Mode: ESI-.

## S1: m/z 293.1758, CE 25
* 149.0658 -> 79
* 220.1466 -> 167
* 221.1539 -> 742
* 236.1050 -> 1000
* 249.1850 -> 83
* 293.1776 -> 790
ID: Ranked ion formulas (unconfirmed): C17H25O4- 0.86. Under C17H25O4-: main product ions: 249.1850 C16H25O2-, 221.1539 C14H21O2-. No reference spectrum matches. It comes off at 23.2 min.

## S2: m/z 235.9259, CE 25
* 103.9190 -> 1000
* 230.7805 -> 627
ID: Reads as inorganic or metal-containing ion. A better scan would help confirm this. It comes off at 23.2 min.

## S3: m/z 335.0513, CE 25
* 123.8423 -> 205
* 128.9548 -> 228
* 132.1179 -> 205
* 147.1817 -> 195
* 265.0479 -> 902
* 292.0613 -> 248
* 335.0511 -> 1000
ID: [M-H]- of C15H10F6O2; best candidate, uncertain: Bisphenol AF, Oc1ccc(C(c2ccc(O)cc2)(C(F)(F)F)C(F)(F)F)cc1. It comes off at 23.2 min.

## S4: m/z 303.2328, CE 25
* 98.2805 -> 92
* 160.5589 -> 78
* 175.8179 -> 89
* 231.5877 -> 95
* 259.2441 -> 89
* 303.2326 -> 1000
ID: Ion formula probably C20H31O2-. A better scan would help confirm this. It comes off at 23.2 min.

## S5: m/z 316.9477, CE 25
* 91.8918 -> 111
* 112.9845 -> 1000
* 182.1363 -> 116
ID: Reads as inorganic or metal-containing ion. A better scan would help confirm this. It comes off at 23.2 min.

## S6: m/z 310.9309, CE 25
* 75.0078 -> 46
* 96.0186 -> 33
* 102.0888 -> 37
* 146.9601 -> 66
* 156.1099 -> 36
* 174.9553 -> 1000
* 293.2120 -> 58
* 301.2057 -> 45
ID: Reads as inorganic or metal-containing ion. The spectrum may be mixed. It comes off at 23.2 min.

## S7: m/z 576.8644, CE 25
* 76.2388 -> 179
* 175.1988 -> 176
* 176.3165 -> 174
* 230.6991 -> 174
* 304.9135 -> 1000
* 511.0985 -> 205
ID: Reads as inorganic or metal-containing ion. A better scan would help confirm this. It comes off at 23.2 min.

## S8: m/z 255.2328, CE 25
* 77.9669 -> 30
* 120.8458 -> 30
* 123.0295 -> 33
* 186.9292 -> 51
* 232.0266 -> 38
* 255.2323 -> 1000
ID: Ion formula probably C16H31O2-. May be an in-source fragment. It comes off at 23.2 min.

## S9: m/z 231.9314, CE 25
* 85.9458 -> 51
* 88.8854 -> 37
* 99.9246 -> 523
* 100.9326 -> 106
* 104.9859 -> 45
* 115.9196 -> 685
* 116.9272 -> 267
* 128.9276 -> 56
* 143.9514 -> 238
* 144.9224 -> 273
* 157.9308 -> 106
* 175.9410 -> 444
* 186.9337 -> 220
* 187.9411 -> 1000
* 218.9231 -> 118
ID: Reads as inorganic or metal-containing ion. It comes off at 23.3 min.

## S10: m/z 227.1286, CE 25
* 100.0232 -> 136
* 115.9195 -> 271
* 130.9827 -> 217
* 158.9781 -> 669
* 159.0654 -> 130 = C7H11O4-
* 165.1280 -> 287 = C11H17O-
* 183.1387 -> 765 = C11H19O2-
* 209.1189 -> 319 = C12H17O3-
* 227.1281 -> 1000 = C12H19O4- (precursor)
ID: A weak lead: FA 12:2;O2, C12H20O4, [M-H]-. The spectrum may be mixed. It comes off at 23.3 min.

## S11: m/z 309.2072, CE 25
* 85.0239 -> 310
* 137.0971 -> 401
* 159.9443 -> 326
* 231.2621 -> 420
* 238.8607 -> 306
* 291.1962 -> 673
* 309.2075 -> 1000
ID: Composition C18H29O4-; not identified further. It comes off at 23.3 min.

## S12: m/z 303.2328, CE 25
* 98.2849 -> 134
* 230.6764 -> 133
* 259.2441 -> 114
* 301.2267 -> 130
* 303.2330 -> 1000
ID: Composition C20H31O2-; not identified further. A better scan would help confirm this. It comes off at 23.3 min.

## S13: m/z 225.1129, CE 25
* 163.1122 -> 190 = C11H15O-
* 164.8946 -> 162
* 181.1233 -> 270 = C11H17O2-
* 195.0439 -> 146
* 207.1017 -> 231 = C12H15O3-
* 225.1131 -> 1000 = C12H17O4- (precursor)
ID: Ion formula probably C12H17O4-. The spectrum may be mixed. It comes off at 23.3 min.

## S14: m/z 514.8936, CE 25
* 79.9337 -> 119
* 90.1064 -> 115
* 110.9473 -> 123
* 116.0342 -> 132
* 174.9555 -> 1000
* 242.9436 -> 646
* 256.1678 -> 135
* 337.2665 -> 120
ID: Reads as inorganic or metal-containing ion. It comes off at 23.4 min.

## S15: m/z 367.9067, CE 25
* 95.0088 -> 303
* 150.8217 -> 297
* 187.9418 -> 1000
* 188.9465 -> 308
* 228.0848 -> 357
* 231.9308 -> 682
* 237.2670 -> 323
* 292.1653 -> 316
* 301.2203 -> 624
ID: Reads as inorganic or metal-containing ion. A better scan would help confirm this. It comes off at 23.4 min.

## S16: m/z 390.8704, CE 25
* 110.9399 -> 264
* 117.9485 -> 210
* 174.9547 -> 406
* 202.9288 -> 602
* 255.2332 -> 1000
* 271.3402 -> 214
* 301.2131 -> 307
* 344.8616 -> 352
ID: Reads as inorganic or metal-containing ion. It comes off at 23.4 min.

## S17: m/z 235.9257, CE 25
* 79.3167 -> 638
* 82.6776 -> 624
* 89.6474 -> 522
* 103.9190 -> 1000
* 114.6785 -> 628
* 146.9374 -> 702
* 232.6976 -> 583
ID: Reads as inorganic or metal-containing ion. A better scan would help confirm this. It comes off at 23.4 min.

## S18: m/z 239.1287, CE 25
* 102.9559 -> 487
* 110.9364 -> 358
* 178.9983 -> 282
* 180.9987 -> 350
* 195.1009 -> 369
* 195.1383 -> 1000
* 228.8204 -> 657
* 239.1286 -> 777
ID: Ion formula probably C13H19O4-. A better scan would help confirm this. The spectrum may be mixed. It comes off at 23.4 min.

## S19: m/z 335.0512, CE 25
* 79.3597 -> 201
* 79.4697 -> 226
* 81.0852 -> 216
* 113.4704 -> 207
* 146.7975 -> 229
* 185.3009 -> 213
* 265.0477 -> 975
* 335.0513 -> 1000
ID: Composition C15H9F6O2-; not identified further. A better scan would help confirm this. It comes off at 23.4 min.

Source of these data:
Sample origin: Mus musculus
Mass spectrometer: Thermo Q Exactive Plus Orbitrap
Material: liver
Genotype: wild type
Method: negative mode, reversed phase C18
Treatment: 24 h fasting, no NAC
Run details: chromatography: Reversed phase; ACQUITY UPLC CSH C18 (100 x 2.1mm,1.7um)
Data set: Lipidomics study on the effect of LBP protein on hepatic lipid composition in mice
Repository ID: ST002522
